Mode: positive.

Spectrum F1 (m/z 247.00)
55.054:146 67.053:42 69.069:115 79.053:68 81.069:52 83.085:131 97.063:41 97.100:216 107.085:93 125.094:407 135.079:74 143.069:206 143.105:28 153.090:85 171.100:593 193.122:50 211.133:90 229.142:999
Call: Reads as inorganic or metal-containing ion. This scan alone may not settle the call. tR 8.6 min.

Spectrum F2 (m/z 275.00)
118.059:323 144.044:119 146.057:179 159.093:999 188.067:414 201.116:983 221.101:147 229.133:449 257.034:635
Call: Reads as inorganic or metal-containing ion. This scan alone may not settle the call. tR 8.6 min.

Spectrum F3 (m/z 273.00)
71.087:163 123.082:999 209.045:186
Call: Reads as inorganic or metal-containing ion. This scan alone may not settle the call. The spectrum may be mixed. tR 8.6 min.

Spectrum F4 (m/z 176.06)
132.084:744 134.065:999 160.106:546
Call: Reads as inorganic or metal-containing ion. This scan alone may not settle the call. tR 8.6 min.

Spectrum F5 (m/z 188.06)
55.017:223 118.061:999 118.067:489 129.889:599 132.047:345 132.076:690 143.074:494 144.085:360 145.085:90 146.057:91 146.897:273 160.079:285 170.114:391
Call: Reads as inorganic or metal-containing ion. This scan alone may not settle the call. tR 8.6 min.

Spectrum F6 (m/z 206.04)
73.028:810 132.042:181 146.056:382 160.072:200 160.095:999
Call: No annotation. tR 8.6 min.

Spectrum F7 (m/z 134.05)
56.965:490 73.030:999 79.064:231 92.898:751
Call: Reads as inorganic or metal-containing ion. This scan alone may not settle the call. tR 8.6 min.

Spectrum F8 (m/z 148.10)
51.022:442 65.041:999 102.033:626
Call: Reads as inorganic or metal-containing ion. This scan alone may not settle the call. tR 8.6 min.

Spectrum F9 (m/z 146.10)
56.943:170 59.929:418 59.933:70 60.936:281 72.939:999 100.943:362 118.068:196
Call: Reads as inorganic or metal-containing ion. tR 8.6 min.

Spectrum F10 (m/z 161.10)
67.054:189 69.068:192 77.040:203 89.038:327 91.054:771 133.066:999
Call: Reads as inorganic or metal-containing ion. This scan alone may not settle the call. tR 8.6 min.

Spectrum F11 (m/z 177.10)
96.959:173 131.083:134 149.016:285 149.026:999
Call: Reads as inorganic or metal-containing ion. This scan alone may not settle the call. tR 8.6 min.

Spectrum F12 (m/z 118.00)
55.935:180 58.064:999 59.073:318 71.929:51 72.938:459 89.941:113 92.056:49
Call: Reads as inorganic or metal-containing ion. This scan alone may not settle the call. tR 8.6 min.

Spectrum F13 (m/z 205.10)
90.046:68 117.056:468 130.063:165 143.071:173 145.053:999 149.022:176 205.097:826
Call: Reads as inorganic or metal-containing ion. This scan alone may not settle the call. tR 8.6 min.

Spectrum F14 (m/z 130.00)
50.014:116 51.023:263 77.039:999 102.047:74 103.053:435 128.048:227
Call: Reads as inorganic or metal-containing ion. This scan alone may not settle the call. tR 8.6 min.

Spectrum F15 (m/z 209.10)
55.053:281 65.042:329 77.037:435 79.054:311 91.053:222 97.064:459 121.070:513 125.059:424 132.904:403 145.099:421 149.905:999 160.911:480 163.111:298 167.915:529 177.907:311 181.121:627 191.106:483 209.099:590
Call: Reads as inorganic or metal-containing ion. This scan alone may not settle the call. tR 8.6 min.

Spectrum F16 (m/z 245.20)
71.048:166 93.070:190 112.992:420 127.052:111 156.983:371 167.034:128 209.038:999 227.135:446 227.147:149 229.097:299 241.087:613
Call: Reads as inorganic or metal-containing ion. This scan alone may not settle the call. tR 8.6 min.

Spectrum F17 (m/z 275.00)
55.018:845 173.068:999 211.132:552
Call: Reads as inorganic or metal-containing ion. This scan alone may not settle the call. tR 8.6 min.

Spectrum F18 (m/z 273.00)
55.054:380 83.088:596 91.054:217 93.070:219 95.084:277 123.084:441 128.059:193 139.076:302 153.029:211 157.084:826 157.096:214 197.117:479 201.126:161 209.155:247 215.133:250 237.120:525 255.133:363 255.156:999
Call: Reads as inorganic or metal-containing ion. This scan alone may not settle the call. The spectrum may be mixed. tR 8.6 min.

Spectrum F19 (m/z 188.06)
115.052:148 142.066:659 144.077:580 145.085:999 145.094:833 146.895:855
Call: Reads as inorganic or metal-containing ion. This scan alone may not settle the call. tR 8.6 min.

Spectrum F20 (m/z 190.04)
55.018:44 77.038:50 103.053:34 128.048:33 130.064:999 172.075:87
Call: Reads as inorganic or metal-containing ion. This scan alone may not settle the call. tR 8.6 min.

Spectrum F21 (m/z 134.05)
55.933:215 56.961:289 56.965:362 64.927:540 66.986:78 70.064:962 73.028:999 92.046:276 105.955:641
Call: Reads as inorganic or metal-containing ion. This scan alone may not settle the call. tR 8.6 min.

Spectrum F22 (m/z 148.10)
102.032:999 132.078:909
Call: Reads as inorganic or metal-containing ion. This scan alone may not settle the call. tR 8.6 min.

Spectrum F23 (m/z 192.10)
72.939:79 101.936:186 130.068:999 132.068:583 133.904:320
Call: Reads as inorganic or metal-containing ion. This scan alone may not settle the call. tR 8.6 min.

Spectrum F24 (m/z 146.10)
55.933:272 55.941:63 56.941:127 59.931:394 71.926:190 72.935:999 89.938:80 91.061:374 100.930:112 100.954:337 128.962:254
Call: Reads as inorganic or metal-containing ion. tR 8.7 min.

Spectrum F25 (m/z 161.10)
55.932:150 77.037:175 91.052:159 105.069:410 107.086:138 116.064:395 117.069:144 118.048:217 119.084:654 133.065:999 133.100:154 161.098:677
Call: Reads as inorganic or metal-containing ion. This scan alone may not settle the call. tR 8.7 min.

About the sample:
Source: Mus musculus
Instrument: ABI Sciex 5600 TripleTOF
Run details: genotype: Ahr heterozygous (Ahr+/-); treatment: none (chow diet); material: serum; chromatography: Reversed phase; ACQUITY UPLC BEH C18 (100 x 2.1mm,1.7um)
Project: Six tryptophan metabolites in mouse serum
